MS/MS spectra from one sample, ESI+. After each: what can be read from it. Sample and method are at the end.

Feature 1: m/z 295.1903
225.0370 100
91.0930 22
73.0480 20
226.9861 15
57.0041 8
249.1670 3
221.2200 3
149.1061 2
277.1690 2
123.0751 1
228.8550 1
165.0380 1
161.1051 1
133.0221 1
Reads as siloxane background ion. This scan alone may not settle the call. Eluted at 3372 s.

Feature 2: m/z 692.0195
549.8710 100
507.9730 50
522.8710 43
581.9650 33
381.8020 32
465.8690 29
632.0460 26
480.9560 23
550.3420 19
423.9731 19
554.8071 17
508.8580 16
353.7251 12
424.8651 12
Reads as inorganic or metal-containing ion. Eluted at 3373 s.

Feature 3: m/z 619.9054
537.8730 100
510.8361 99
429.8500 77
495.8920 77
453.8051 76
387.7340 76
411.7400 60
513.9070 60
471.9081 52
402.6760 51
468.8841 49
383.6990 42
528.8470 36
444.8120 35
Reads as inorganic or metal-containing ion. Eluted at 3373 s.

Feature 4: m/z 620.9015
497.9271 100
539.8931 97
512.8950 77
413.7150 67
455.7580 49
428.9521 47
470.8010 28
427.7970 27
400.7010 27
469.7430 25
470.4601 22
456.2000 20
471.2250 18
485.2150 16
Reads as inorganic or metal-containing ion. Eluted at 3373 s.

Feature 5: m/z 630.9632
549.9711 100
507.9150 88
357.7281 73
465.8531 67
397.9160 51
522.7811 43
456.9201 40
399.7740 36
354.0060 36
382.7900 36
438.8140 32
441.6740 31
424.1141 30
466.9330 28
Reads as inorganic or metal-containing ion. Eluted at 3373 s.

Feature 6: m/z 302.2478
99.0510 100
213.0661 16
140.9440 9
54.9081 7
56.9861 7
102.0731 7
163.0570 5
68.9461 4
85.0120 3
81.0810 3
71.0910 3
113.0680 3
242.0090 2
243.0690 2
Tentative composition C20H32NO+. Some main peaks are unassigned, so the spectrum may be mixed. Eluted at 3373 s.

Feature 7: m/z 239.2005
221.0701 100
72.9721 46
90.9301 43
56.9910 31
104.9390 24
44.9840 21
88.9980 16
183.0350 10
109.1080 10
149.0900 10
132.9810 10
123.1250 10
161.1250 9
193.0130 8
Tentative composition C15H27O2+. Some main peaks are unassigned, so the spectrum may be mixed. Eluted at 3373 s.

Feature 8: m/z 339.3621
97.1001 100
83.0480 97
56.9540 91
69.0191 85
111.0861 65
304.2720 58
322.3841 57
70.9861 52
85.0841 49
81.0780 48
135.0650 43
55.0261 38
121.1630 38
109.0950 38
Not annotated. Eluted at 3373 s.

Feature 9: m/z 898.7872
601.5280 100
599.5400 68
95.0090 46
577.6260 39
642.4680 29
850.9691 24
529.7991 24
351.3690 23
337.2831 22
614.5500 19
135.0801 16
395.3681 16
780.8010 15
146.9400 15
Tentative composition C57H104NO6+. Eluted at 3373 s.

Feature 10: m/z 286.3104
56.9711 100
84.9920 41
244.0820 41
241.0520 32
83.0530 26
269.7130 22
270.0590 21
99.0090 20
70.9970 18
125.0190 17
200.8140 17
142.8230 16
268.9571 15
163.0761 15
Tentative composition C18H40NO+. Some main peaks are unassigned, so the spectrum may be mixed. Eluted at 3373 s.

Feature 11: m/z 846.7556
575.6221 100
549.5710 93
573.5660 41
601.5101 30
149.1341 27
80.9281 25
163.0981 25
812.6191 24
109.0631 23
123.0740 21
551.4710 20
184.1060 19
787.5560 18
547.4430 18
Tentative composition C53H100NO6+. Eluted at 3374 s.

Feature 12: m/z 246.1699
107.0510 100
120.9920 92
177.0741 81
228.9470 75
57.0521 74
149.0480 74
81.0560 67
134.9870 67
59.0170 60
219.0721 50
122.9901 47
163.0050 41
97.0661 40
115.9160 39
Tentative composition C12H24NO4+. Some main peaks are unassigned, so the spectrum may be mixed. Eluted at 3374 s.

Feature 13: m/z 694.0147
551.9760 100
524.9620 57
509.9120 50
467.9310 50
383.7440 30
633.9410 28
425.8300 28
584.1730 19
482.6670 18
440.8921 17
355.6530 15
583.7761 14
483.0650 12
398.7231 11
Reads as inorganic or metal-containing ion. Eluted at 3374 s.

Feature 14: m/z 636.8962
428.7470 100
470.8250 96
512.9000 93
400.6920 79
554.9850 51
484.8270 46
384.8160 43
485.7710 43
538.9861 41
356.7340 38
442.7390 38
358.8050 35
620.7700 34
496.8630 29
Reads as inorganic or metal-containing ion. Eluted at 3374 s.

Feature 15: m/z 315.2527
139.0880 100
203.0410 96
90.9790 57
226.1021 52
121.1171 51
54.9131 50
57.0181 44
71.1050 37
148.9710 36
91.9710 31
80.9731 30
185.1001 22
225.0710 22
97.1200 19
Composition C18H35O4+; not identified further. This scan alone may not settle the call. Some main peaks are unassigned, so the spectrum may be mixed. Eluted at 3374 s.

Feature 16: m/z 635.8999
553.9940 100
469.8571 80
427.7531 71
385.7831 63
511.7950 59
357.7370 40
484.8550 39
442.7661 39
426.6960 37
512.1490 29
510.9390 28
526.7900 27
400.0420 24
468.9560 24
Reads as inorganic or metal-containing ion. Eluted at 3374 s.

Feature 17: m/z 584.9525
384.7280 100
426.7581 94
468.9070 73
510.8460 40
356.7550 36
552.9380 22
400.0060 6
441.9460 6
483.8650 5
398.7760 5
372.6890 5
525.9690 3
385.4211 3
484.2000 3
Reads as inorganic or metal-containing ion. Eluted at 3374 s.

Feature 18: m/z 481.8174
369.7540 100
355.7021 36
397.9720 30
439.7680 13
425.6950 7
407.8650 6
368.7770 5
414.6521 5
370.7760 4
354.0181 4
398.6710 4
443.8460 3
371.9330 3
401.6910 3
Reads as inorganic or metal-containing ion. Eluted at 3374 s.

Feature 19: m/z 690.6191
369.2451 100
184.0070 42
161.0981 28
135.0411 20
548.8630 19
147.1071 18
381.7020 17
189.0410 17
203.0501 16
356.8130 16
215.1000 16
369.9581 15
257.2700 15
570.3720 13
Tentative composition C47H80NO2+. This scan alone may not settle the call. Some main peaks are unassigned, so the spectrum may be mixed. Eluted at 3374 s.

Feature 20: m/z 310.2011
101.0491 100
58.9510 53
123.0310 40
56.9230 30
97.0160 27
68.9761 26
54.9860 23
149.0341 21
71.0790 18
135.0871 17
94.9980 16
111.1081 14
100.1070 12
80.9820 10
Tentative composition C17H28NO4+. Some main peaks are unassigned, so the spectrum may be mixed. Eluted at 3374 s.

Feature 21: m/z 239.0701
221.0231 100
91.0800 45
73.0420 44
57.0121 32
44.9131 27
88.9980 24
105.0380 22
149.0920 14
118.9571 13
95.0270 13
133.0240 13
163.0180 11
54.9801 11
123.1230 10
Tentative composition C15H11O3+. Some main peaks are unassigned, so the spectrum may be mixed. Eluted at 3374 s.

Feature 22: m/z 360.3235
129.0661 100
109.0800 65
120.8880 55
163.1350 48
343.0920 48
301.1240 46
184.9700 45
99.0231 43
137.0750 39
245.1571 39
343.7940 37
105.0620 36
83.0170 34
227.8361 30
No confident match or formula. Eluted at 3374 s.

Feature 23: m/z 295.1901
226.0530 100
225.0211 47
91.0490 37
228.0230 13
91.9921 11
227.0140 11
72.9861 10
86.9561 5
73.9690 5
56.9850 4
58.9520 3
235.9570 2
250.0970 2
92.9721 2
Reads as siloxane background ion. This scan alone may not settle the call. Eluted at 3374 s.

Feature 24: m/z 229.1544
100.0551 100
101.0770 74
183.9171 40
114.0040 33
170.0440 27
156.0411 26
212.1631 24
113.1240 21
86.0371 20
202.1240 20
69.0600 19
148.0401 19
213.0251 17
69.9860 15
Tentative composition C11H21N2O3+. This scan alone may not settle the call. Some main peaks are unassigned, so the spectrum may be mixed. Eluted at 3375 s.

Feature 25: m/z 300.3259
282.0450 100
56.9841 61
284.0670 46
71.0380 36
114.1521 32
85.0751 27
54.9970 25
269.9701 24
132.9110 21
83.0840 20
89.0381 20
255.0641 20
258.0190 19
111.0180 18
Unassigned. Eluted at 3375 s.

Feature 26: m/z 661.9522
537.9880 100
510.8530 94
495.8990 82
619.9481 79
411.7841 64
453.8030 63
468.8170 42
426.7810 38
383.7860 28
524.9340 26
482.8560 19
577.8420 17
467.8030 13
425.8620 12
Reads as inorganic or metal-containing ion. Eluted at 3375 s.

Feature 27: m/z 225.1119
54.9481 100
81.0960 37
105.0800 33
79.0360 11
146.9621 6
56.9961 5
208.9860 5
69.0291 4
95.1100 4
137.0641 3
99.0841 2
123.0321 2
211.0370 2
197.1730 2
Composition C12H17O4+; not identified further. This scan alone may not settle the call. Eluted at 3375 s.

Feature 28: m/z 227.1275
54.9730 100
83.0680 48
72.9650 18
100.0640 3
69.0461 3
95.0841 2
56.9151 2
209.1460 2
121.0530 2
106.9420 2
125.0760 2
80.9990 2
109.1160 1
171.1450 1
Tentative composition C12H19O4+. This scan alone may not settle the call. Some main peaks are unassigned, so the spectrum may be mixed. Eluted at 3375 s.

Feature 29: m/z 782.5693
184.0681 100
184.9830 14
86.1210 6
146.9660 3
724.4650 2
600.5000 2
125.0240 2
Tentative composition C44H81NO8P+. Some main peaks are unassigned, so the spectrum may be mixed. Eluted at 3375 s.

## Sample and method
Organism or sample type: Homo sapiens
Mass spectrometer: Orbitrap Eclipse
Preparation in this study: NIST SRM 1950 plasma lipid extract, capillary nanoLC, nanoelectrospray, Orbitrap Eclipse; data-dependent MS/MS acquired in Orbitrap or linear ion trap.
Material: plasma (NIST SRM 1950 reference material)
Method: MS/MS in quadrupole linear ion trap
Title: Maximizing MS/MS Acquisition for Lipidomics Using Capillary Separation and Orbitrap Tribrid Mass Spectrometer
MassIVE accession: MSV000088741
